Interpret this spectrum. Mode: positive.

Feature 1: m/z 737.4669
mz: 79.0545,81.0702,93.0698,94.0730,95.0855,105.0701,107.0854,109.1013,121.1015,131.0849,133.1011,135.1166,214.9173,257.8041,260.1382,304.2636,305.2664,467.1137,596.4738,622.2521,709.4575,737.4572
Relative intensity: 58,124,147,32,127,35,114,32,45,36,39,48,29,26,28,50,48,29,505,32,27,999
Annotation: Low-mass fragments fit 135.1166 C10H15+, 133.1011 C10H13+, 121.1015 C9H13+, 109.1013 C8H13+, 107.0854 C8H11+, 105.0701 C8H9+, 95.0855 C7H11+, 93.0698 C7H9+, 81.0702 C6H9+, 79.0545 C6H7+. tR 5.0 min.

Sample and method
Organism or sample type: Cucumis melo
MS platform: Q Exactive
Sample metadata: treatment: Pseudomonas 1606 and 3610 together; material: root
Data set: bacterized plants
Keywords: Bacterized plants
